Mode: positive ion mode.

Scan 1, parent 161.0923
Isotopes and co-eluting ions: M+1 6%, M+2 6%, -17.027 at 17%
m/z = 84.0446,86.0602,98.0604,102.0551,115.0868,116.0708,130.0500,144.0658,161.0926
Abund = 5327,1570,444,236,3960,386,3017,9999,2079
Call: Tentatively N5-methylglutamine, CNC(=O)CCC(N)C(=O)O (C6H12N2O3, [M+H]+). Likely class: Carboxylic acids and derivatives. Elutes at 477 s. CE 30.
Ranked candidates for C6H12N2O3 [M+H]+: N5-methylglutamine, CNC(=O)CCC(N)C(=O)O, p=0.69; other, p=0.31
Peaks: 161.0926: C6H13N2O3+ precursor; 144.0658: C6H10NO3+ (loss of NH3); 130.0500: C5H8NO3+ (loss of CH5N); 115.0868: C5H11N2O+ (loss of CH2O2); 98.0604: C5H8NO+ (loss of CH5NO2); 86.0602: C4H8NO+ (loss of C2H5NO2); 84.0446: C4H6NO+ (loss of C2H7NO2)

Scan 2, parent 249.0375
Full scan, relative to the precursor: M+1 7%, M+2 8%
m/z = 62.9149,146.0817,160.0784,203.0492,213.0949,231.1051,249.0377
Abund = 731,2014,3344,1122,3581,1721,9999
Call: Ion formula probably C7H14KO7+. This ion alone may not settle the call. Elutes at 478 s. CE 30.

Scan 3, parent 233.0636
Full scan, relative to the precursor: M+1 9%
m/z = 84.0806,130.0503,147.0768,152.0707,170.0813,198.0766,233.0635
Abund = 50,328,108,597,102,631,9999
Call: Ion formula probably C7H14NaO7+. This ion alone may not settle the call. Elutes at 479 s. CE 30.

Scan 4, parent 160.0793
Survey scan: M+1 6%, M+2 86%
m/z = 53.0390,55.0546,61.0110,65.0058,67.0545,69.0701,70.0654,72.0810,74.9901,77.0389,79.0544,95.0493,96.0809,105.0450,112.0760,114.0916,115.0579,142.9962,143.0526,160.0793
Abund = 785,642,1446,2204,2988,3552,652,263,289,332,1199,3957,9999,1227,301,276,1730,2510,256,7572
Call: Tentatively 6-methylsulfinylhexanenitrile, C[S+]([O-])CCCCCC#N (C7H13NOS, [M+H]+). Elutes at 480 s. CE 30.
Ranked candidates for C7H13NOS [M+H]+: 6-methylsulfinylhexanenitrile, C[S+]([O-])CCCCCC#N, p=0.51; 6-(methylthio)hexanenitrile oxide, CSCCCCCC#[N+][O-], p=0.07; other, p=0.42
Peaks: 160.0793: C7H14NOS+ precursor; 115.0579: C6H11S+ (loss of CH3NO); 96.0809: C6H10N+ (loss of CH4OS); 95.0493: C6H7O+ (loss of CH7NS); 79.0544: C6H7+ (loss of CH7NOS); 70.0654: C4H8N+ (loss of C3H6OS); 69.0701: C5H9+ (loss of C2H5NOS); 67.0545: C5H7+ (loss of C2H7NOS); 65.0058: CH5OS+ (loss of C6H9N); 61.0110: C2H5S+ (loss of C5H9NO); 55.0546: C4H7+; 53.0390: C4H5+

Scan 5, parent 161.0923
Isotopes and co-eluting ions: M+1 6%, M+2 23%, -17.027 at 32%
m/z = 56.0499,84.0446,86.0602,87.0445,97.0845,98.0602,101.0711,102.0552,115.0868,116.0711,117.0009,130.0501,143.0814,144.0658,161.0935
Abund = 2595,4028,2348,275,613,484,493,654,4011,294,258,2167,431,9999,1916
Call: Tentatively N5-methylglutamine, CNC(=O)CCC(N)C(=O)O (C6H12N2O3, [M+H]+). Likely class: Carboxylic acids and derivatives. Elutes at 481 s. CE 30.
Ranked candidates for C6H12N2O3 [M+H]+: N5-methylglutamine, CNC(=O)CCC(N)C(=O)O, p=0.68; other, p=0.32
Peaks: 161.0935: C6H13N2O3+ precursor; 144.0658: C6H10NO3+ (loss of NH3); 143.0814: C6H11N2O2+ (loss of H2O); 130.0501: C5H8NO3+ (loss of CH5N); 115.0868: C5H11N2O+ (loss of CH2O2); 102.0552: C4H8NO2+ (loss of C2H5NO); 101.0711: C4H9N2O+ (loss of C2H4O2); 98.0602: C5H8NO+ (loss of CH5NO2); 86.0602: C4H8NO+ (loss of C2H5NO2); 84.0446: C4H6NO+ (loss of C2H7NO2); 56.0499: C3H6N+

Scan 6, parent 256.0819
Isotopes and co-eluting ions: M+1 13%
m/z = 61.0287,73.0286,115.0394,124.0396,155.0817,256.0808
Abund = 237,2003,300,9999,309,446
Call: [M]+ of C11H14NO6, probably ribosylnicotinic acid, O=C([O-])c1ccc[n+](C2OC(CO)C(O)C2O)c1. Likely class: Organooxygen compounds. Elutes at 481 s. CE 30.
Ranked candidates for C11H13NO6 [M]+: ribosylnicotinic acid, O=C([O-])c1ccc[n+](C2OC(CO)C(O)C2O)c1, p=0.81; other, p=0.19
Peaks: 256.0808: C11H14NO6+ precursor; 124.0396: C6H6NO2+ from *[n+]1cccc(C(=O)[O-])c1; 73.0286: C3H5O2+

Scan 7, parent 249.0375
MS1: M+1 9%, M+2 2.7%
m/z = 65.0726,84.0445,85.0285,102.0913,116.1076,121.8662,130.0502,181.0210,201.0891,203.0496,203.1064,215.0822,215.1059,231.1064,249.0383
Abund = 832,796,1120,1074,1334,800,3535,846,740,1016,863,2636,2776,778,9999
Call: Composition C7H14KO7+; not identified further. This ion alone may not settle the call. Elutes at 482 s. CE 30.

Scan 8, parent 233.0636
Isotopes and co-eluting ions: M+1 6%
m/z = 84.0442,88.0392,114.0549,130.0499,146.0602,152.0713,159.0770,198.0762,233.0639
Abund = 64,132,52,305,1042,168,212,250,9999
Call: Ion formula probably C7H14NaO7+. This ion alone may not settle the call. Elutes at 483 s. CE 30.

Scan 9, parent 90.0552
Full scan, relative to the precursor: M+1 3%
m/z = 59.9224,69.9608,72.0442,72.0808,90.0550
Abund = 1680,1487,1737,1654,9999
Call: Ion C3H8NO2+, likely [M+H]+ of C3H7NO2; structure open. Elutes at 483 s. CE 30.

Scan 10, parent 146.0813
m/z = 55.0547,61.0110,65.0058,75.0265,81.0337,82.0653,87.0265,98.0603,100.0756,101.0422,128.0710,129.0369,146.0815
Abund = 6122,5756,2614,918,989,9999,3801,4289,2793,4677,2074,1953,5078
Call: Tentatively N-Isobutyrylglycine, CC(C)C(=O)NCC(=O)O or a related isomer (C6H11NO3, [M+H]+). The spectrum may be mixed. Elutes at 485 s. CE 30.
Ranked candidates for C6H11NO3 [M+H]+: N-Isobutyrylglycine, CC(C)C(=O)NCC(=O)O, p=0.21; O=C(O)C1CCC(O)CN1, p=0.04; other, p=0.75
Peaks: 146.0815: C6H12NO3+ precursor; 128.0710: C6H10NO2+ (loss of H2O); 100.0756: C5H10NO+ (loss of CH2O2); 98.0603: C5H8NO+ (loss of CH4O2); 82.0653: C5H8N+ (loss of CH2O2 + H2O); 81.0337: C5H5O+ (loss of CH7NO2); 55.0547: C4H7+ (loss of C2H5NO3)

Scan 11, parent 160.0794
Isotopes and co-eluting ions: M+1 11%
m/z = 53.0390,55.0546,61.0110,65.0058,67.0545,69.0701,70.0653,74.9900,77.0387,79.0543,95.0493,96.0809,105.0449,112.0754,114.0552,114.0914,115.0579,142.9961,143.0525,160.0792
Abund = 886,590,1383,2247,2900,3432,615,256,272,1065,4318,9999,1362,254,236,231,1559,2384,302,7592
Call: Tentatively 6-methylsulfinylhexanenitrile, C[S+]([O-])CCCCCC#N (C7H13NOS, [M+H]+). Elutes at 485 s. CE 30.
Ranked candidates for C7H13NOS [M+H]+: 6-methylsulfinylhexanenitrile, C[S+]([O-])CCCCCC#N, p=0.51; 6-(methylthio)hexanenitrile oxide, CSCCCCCC#[N+][O-], p=0.07; other, p=0.42
Peaks: 160.0792: C7H14NOS+ precursor; 115.0579: C6H11S+ (loss of CH3NO); 96.0809: C6H10N+ (loss of CH4OS); 95.0493: C6H7O+ (loss of CH7NS); 79.0543: C6H7+ (loss of CH7NOS); 70.0653: C4H8N+ (loss of C3H6OS); 69.0701: C5H9+ (loss of C2H5NOS); 67.0545: C5H7+ (loss of C2H7NOS); 65.0058: CH5OS+ (loss of C6H9N); 61.0110: C2H5S+ (loss of C5H9NO); 55.0546: C4H7+; 53.0390: C4H5+

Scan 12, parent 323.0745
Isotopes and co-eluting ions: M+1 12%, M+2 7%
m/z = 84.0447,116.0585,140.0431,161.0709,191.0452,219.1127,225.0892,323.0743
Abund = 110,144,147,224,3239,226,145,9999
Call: Composition C10H20KO9+; not identified further. This ion alone may not settle the call. Elutes at 486 s. CE 30.

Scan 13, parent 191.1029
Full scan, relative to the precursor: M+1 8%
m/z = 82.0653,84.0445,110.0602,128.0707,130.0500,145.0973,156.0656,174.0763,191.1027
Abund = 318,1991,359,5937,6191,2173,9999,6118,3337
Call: Tentatively 5-amino-2-(2-hydroxyethylamino)-5-oxopentanoic acid, NC(=O)CCC(NCCO)C(=O)O (C7H14N2O4, [M+H]+). Likely class: Carboxylic acids and derivatives. Elutes at 487 s. CE 30.
Ranked candidates for C7H14N2O4 [M+H]+: 5-amino-2-(2-hydroxyethylamino)-5-oxopentanoic acid, NC(=O)CCC(NCCO)C(=O)O, p=0.56; other, p=0.44
Peaks: 191.1027: C7H15N2O4+ precursor; 174.0763: C7H12NO4+ (loss of NH3); 156.0656: C7H10NO3+ (loss of H2O + NH3); 145.0973: C6H13N2O2+ (loss of CH2O2); 130.0500: C5H8NO3+ (loss of C2H7NO); 128.0707: C6H10NO2+ (loss of CH5NO2); 84.0445: C4H6NO+

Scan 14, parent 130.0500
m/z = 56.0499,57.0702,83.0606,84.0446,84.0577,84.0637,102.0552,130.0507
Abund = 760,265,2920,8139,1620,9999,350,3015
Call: Ion formula probably C5H8NO3+. The spectrum may be mixed. Elutes at 488 s. CE 30.

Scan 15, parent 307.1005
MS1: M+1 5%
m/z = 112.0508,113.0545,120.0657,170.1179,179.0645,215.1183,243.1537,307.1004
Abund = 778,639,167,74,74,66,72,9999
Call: Composition C10H20NaO9+; not identified further. This ion alone may not settle the call. Elutes at 489 s. CE 30.

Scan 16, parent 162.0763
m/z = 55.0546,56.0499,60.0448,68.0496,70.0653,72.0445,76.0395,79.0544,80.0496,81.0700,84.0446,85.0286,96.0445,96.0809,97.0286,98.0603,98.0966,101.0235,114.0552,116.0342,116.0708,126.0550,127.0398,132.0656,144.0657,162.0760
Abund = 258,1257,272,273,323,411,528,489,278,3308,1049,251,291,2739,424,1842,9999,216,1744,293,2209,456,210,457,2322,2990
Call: Composition C6H12NO4+; not identified further. The spectrum may be mixed. Elutes at 490 s. CE 30.

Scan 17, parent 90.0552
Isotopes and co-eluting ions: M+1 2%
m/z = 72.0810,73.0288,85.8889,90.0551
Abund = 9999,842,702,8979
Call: Ion formula probably C3H8NO2+. Elutes at 491 s. CE 30.

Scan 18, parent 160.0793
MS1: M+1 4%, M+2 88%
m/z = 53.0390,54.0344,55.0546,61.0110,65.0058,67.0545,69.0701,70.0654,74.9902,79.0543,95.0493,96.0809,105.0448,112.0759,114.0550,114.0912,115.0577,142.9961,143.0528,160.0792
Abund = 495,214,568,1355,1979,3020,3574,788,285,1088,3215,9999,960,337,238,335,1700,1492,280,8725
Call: Tentatively 6-methylsulfinylhexanenitrile, C[S+]([O-])CCCCCC#N (C7H13NOS, [M+H]+). Elutes at 491 s. CE 30.
Ranked candidates for C7H13NOS [M+H]+: 6-methylsulfinylhexanenitrile, C[S+]([O-])CCCCCC#N, p=0.51; 6-(methylthio)hexanenitrile oxide, CSCCCCCC#[N+][O-], p=0.07; other, p=0.42
Peaks: 160.0792: C7H14NOS+ precursor; 115.0577: C6H11S+ (loss of CH3NO); 96.0809: C6H10N+ (loss of CH4OS); 95.0493: C6H7O+ (loss of CH7NS); 79.0543: C6H7+ (loss of CH7NOS); 70.0654: C4H8N+ (loss of C3H6OS); 69.0701: C5H9+ (loss of C2H5NOS); 67.0545: C5H7+ (loss of C2H7NOS); 65.0058: CH5OS+ (loss of C6H9N); 61.0110: C2H5S+ (loss of C5H9NO); 55.0546: C4H7+; 53.0390: C4H5+

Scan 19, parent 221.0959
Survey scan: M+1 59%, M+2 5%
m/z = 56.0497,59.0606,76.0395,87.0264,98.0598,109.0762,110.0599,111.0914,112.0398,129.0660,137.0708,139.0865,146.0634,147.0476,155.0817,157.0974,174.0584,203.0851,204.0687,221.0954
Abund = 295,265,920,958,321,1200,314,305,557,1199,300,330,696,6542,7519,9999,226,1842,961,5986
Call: Neutral losses: H2O to 203.0851. By mass alone: 157.0974 C7H13N2O2+, 129.0660 C5H9N2O2+, 76.0395 C2H6NO2+. No confident formula. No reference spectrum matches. Elutes at 492 s. CE 30.

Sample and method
Sample origin: Arabidopsis thaliana
Mass spectrometer: Thermo Q Exactive HF hybrid Orbitrap
Method: HILIC amide, positive mode
Material: plant tissue
Study: Arabidopsis Nit1 knockout metabolomics
